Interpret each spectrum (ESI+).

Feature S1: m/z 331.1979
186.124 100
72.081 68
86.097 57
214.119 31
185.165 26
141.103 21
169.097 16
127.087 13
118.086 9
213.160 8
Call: Tentatively Asn-Val-Val, CC(C)C(NC(=O)C(NC(=O)C(N)CC(N)=O)C(C)C)C(=O)O or a related isomer (C14H26N4O5, [M+H]+). Estimated probability 0.52. RT = 47 s.
Peak assignments: 214.119: C9H16N3O3+ | 213.160: C11H21N2O2+ | 186.124: C8H16N3O2+ | 185.165: C10H21N2O+ | 169.097: C8H13N2O2+ | 141.103: C7H13N2O+ | 127.087: C6H11N2O+ | 118.086: C5H12NO2+ | 86.097: C5H12N+ | 72.081: C4H10N+
Ranked candidates for C14H26N4O5 [M+H]+: Asn-Val-Val, CC(C)C(NC(=O)C(NC(=O)C(N)CC(N)=O)C(C)C)C(=O)O: 0.37 | none of these: 0.63

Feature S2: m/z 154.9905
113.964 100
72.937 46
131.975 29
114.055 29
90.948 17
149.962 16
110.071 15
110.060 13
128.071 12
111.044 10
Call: Probably not a sample metabolite as such: iron adduct ion, FeC4H7N2O+. Estimated probability 0.97. RT = 38 s

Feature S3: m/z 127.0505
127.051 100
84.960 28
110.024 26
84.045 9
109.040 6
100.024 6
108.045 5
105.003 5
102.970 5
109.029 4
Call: [M+H]+ of C5H6N2O2, probably Thymine, Cc1cnc(O)nc1O. RT = 30 s

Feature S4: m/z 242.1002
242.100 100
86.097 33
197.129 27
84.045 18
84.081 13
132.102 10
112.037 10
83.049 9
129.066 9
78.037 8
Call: [M+Na]+ of C9H17NO5; best candidate, uncertain: pantothenic acid, CC(C)(CO)C(O)C(=O)NCCC(=O)O. Estimated probability 0.57. RT = 36 s.
Peak assignments: 242.100: C9H17NNaO5+ (precursor) | 132.102: C6H14NO2+ | 112.037: C3H7NNaO2+ | 86.097: C5H12N+ | 84.081: C5H10N+ | 84.045: C4H6NO+ | 83.049: C5H7O+
Ranked candidates for C9H17NO5 [M+Na]+: pantothenic acid, CC(C)(CO)C(O)C(=O)NCCC(=O)O: 0.57 | none of these: 0.43

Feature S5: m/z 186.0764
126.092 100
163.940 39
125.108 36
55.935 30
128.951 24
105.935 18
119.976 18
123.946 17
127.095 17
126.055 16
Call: Best ion formula, uncertain: C8H12NO4+. Much of the strong signal is not assigned to this ion. RT = 42 s

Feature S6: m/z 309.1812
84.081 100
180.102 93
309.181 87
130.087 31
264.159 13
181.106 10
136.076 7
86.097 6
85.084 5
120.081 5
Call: Best ion formula, uncertain: C16H25N2O4+. Estimated probability 0.68. RT = 32 s.
Peak assignments: 309.181: C16H25N2O4+ (precursor) | 264.159: C15H22NO3+ (CH3NO lost) | 180.102: C10H14NO2+ | 136.076: C8H10NO+ | 130.087: C6H12NO2+ | 120.081: C8H10N+ | 86.097: C5H12N+ | 84.081: C5H10N+

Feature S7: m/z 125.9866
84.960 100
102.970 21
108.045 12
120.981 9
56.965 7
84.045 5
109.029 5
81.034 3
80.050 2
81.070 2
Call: Probably not a sample metabolite as such: calcium adduct ion, CaC3H4NO2+. Estimated probability 0.65. RT = 44 s

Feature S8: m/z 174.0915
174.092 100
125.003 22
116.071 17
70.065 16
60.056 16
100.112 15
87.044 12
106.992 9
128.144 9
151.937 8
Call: Best ion formula, uncertain: C11H12NO+. This scan alone may not settle the call. RT = 37 s

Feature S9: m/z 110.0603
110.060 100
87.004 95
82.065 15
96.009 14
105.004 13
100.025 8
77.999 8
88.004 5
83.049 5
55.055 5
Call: Best ion formula, uncertain: C6H8NO+. This scan alone may not settle the call. Much of the strong signal is not assigned to this ion. RT = 48 s

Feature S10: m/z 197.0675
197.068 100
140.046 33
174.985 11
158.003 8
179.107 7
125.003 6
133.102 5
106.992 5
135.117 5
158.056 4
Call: Ion formula C7H9N4O3+; adduct and structure open. This scan alone may not settle the call. RT = 51 s

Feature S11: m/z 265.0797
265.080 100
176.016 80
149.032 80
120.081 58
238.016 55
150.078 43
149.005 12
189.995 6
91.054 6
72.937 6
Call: Ion formula C10H14N2NaO5+; adduct and structure open. RT = 30 s

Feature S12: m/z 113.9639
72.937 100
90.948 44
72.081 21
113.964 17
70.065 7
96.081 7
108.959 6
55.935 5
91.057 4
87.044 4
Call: Probably not a sample metabolite as such: iron adduct ion, FeC2H4NO+. Estimated probability 0.97. RT = 44 s

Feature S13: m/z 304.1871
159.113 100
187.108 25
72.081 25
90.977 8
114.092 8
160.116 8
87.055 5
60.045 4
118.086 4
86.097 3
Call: Tentatively Ser-Val-Val, CC(C)C(NC(=O)C(NC(=O)C(N)CO)C(C)C)C(=O)O or a related isomer (C13H25N3O5, [M+H]+). Class: Polypeptides. Estimated probability 0.66. RT = 49 s.
Peak assignments: 187.108: C8H15N2O3+ | 159.113: C7H15N2O2+ | 114.092: C6H12NO+ | 87.055: C3H7N2O+ | 72.081: C4H10N+
Ranked candidates for C13H25N3O5 [M+H]+: Ser-Val-Val, CC(C)C(NC(=O)C(NC(=O)C(N)CO)C(C)C)C(=O)O: 0.66 | none of these: 0.34

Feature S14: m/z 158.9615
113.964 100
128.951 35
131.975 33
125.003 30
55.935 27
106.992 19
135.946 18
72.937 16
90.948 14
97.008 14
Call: Likely inorganic or metal-containing ion. Estimated probability 0.80. RT = 30 s

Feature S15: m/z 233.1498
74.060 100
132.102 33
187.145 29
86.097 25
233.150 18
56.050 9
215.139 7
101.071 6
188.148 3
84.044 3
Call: C10H21N2O4+; most likely C10H20N2O4 as [M+H]+. No structure assigned. Estimated probability 0.99. RT = 31 s.
Peak assignments: 233.150: C10H21N2O4+ (precursor) | 215.139: C10H19N2O3+ (H2O lost) | 187.145: C9H19N2O2+ (CH2O2 lost) | 132.102: C6H14NO2+ | 101.071: C4H9N2O+ | 86.097: C5H12N+ | 74.060: C3H8NO+ | 56.050: C3H6N+
Ranked candidates for C10H20N2O4 [M+H]+: Threonylleucine, CC(C)CC(NC(=O)C(N)C(C)O)C(=O)O: 0.30 | Thr-Ile, CCC(C)C(NC(=O)C(N)C(C)O)C(=O)O: 0.10 | none of these: 0.60

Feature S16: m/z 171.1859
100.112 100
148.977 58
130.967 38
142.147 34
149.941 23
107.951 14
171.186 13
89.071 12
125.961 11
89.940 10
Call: C10H23N2+; most likely C10H22N2 as [M+H]+. No structure assigned. RT = 48 s

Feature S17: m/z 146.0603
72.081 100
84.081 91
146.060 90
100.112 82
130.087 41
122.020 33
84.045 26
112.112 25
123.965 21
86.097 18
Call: Ion formula C9H8NO+; adduct and structure open. This scan alone may not settle the call. Much of the strong signal is not assigned to this ion. RT = 47 s

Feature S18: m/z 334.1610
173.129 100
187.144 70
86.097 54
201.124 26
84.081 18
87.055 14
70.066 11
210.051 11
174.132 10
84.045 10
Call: C13H24N3O7+; most likely C13H23N3O7 as [M+H]+. No structure assigned. Class: Polypeptides. This scan alone may not settle the call. Estimated probability 0.90. RT = 29 s.
Peak assignments: 201.124: C9H17N2O3+ | 187.144: C9H19N2O2+ | 173.129: C8H17N2O2+ | 87.055: C3H7N2O+ | 86.097: C5H12N+ | 84.081: C5H10N+ | 84.045: C4H6NO+ | 70.066: C4H8N+
Ranked candidates for C13H23N3O7 [M+H]+: Ser-Leu-Asp, CC(C)CC(NC(=O)C(N)CO)C(=O)NC(CC(=O)O)C(=O)O: 0.09 | Ser-Ile-Asp, CCC(C)C(NC(=O)C(N)CO)C(=O)NC(CC(=O)O)C(=O)O: 0.03 | none of these: 0.88

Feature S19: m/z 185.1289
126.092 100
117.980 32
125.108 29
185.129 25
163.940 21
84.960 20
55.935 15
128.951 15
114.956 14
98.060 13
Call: C9H17N2O2+; most likely C9H16N2O2 as [M+H]+. No structure assigned. Estimated probability 0.86. RT = 41 s.
Peak assignments: 185.129: C9H17N2O2+ (precursor) | 126.092: C7H12NO+ (C2H5NO lost) | 125.108: C7H13N2+ (C2H4O2 lost) | 98.060: C5H8NO+ (C4H9NO lost)
Ranked candidates for C9H16N2O2 [M+H]+: N-[3-(2-oxopyrrolidin-1-yl)propyl]acetamide, CC(=O)NCCCN1CCCC1=O: 0.51 | none of these: 0.49

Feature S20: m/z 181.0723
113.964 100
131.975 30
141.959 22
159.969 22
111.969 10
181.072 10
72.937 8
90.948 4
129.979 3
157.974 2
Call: Ion formula C7H9N4O2+; adduct and structure open. Much of the strong signal is not assigned to this ion. RT = 39 s

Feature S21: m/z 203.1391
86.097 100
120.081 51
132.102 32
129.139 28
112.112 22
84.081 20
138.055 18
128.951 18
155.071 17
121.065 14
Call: C9H19N2O3+; most likely C9H18N2O3 as [M+H]+. No structure assigned. Estimated probability 0.89. RT = 37 s.
Peak assignments: 132.102: C6H14NO2+ (C3H5NO lost) | 129.139: C7H17N2+ (C2H2O3 lost) | 121.065: C8H9O+ (CH10N2O2 lost) | 120.081: C8H10N+ (CH9NO3 lost) | 112.112: C7H14N+ (C2H5NO3 lost) | 86.097: C5H12N+ | 84.081: C5H10N+
Ranked candidates for C9H18N2O3 [M+H]+: Ala-Ile, CCC(C)C(NC(=O)C(C)N)C(=O)O: 0.09 | Ala-Leu, CC(C)CC(NC(=O)C(C)N)C(=O)O: 0.05 | none of these: 0.86

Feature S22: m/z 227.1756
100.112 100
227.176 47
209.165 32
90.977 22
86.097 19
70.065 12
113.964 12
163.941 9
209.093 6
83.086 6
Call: Best ion formula, uncertain: C12H23N2O2+. Estimated probability 0.81. RT = 28 s.
Peak assignments: 227.176: C12H23N2O2+ (precursor) | 209.165: C12H21N2O+ (H2O lost) | 100.112: C6H14N+ | 86.097: C5H12N+ | 83.086: C6H11+ | 70.065: C4H8N+
Ranked candidates for C12H22N2O2 [M+H]+: 1,8-diazacyclotetradecane-2,7-dione, O=C1CCCCC(=O)NCCCCCCN1: 0.23 | none of these: 0.77

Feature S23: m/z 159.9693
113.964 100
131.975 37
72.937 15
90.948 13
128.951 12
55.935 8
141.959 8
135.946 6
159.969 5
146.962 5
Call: Likely inorganic or metal-containing ion. Estimated probability 0.80. RT = 52 s

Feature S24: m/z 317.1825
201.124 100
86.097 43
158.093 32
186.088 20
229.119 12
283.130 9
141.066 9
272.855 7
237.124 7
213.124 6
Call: C13H25N4O5+; most likely C13H24N4O5 as [M+H]+. No structure assigned. Estimated probability 0.86. RT = 40 s.
Peak assignments: 237.124: C12H17N2O3+ (CH8N2O2 lost) | 229.119: C10H17N2O4+ (C3H8N2O lost) | 213.124: C10H17N2O3+ | 201.124: C9H17N2O3+ | 186.088: C7H12N3O3+ | 158.093: C6H12N3O2+ | 141.066: C6H9N2O2+ | 86.097: C5H12N+

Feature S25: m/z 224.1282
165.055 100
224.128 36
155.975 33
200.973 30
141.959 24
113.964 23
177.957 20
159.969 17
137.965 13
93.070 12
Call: Ion formula C12H18NO3+; adduct and structure open. This scan alone may not settle the call. Much of the strong signal is not assigned to this ion. RT = 47 s

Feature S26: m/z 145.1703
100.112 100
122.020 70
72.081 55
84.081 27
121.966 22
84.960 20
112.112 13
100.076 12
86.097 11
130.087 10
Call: C8H21N2+; most likely C8H20N2 as [M+H]+. No structure assigned. RT = 50 s

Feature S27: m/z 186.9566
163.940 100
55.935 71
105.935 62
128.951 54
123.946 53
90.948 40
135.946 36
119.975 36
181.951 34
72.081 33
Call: Likely inorganic or metal-containing ion. Estimated probability 0.80. RT = 41 s

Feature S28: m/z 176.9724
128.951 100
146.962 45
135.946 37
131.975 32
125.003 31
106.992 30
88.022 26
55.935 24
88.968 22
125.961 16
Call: Likely inorganic or metal-containing ion. Estimated probability 0.80. RT = 36 s

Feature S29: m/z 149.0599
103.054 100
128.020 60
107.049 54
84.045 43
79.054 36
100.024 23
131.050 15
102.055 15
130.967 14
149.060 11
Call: C9H9O2+; most likely C9H8O2 as [M+H]+. No structure assigned. Estimated probability 0.81. RT = 31 s.
Peak assignments: 149.060: C9H9O2+ (precursor) | 131.050: C9H7O+ (H2O lost) | 107.049: C7H7O+ (C2H2O lost) | 103.054: C8H7+ (CH2O2 lost) | 79.054: C6H7+ (C3H2O2 lost)
Ranked candidates: O=C(O)CC(O)c1ccccc1 as [M+H-H2O]+: 0.16 | 3-Isochromanone, O=C1Cc2ccccc2CO1 as [M+H]+: 0.03 | none of these: 0.81

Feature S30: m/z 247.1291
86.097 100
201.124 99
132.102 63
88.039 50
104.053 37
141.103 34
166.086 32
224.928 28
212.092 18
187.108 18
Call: C10H19N2O5+; most likely C10H18N2O5 as [M+H]+. No structure assigned. Class: Carboxylic acids and derivatives. Estimated probability 0.97. RT = 35 s.
Peak assignments: 212.092: C10H14NO4+ (H2O + NH3 lost) | 201.124: C9H17N2O3+ (CH2O2 lost) | 187.108: C8H15N2O3+ (C2H4O2 lost) | 166.086: C9H12NO2+ (CH7NO3 lost) | 141.103: C7H13N2O+ | 132.102: C6H14NO2+ | 88.039: C3H6NO2+ | 86.097: C5H12N+
Ranked candidates for C10H18N2O5 [M+H]+: aspartylleucine, CC(C)CC(NC(=O)C(N)CC(=O)O)C(=O)O: 0.30 | Asp-Ile, CCC(C)C(NC(=O)C(N)CC(=O)O)C(=O)O: 0.23 | none of these: 0.47

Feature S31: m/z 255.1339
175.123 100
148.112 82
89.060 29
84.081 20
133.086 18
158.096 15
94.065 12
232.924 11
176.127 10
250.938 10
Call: [M+H]+ of C12H18N2O4; best candidate, uncertain: pyrraline, NC(CCCCn1c(C=O)ccc1CO)C(=O)O. Class: Carboxylic acids and derivatives. Estimated probability 0.54. RT = 46 s.
Peak assignments: 175.123: C11H15N2+ (CH4O4 lost) | 158.096: C11H12N+ (CH7NO4 lost) | 148.112: C10H14N+ | 133.086: C6H13O3+ | 94.065: C6H8N+ | 89.060: C4H9O2+ | 84.081: C5H10N+
Ranked candidates for C12H18N2O4 [M+H]+: pyrraline, NC(CCCCn1c(C=O)ccc1CO)C(=O)O: 0.54 | none of these: 0.46

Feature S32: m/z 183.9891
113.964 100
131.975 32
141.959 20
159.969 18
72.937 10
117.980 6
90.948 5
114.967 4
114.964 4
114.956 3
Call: Likely inorganic or metal-containing ion. Estimated probability 0.80. RT = 58 s

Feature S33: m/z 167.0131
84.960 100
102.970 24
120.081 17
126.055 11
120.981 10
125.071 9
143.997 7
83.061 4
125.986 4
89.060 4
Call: Probably not a sample metabolite as such: calcium adduct ion, CaC5H7N2O2+. Estimated probability 0.65. RT = 52 s

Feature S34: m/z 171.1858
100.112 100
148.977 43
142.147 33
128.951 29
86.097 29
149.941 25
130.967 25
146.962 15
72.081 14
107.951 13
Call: C10H23N2+; most likely C10H22N2 as [M+H]+. No structure assigned. Much of the strong signal is not assigned to this ion. RT = 27 s

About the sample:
Organism or sample type: Homo sapiens
MS platform: Q Exactive
Preparation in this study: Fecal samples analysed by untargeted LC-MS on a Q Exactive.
Clinical group: inflammatory bowel disease
Material: feces
Dataset: IBD Stool Samples Metabolomics
Tags: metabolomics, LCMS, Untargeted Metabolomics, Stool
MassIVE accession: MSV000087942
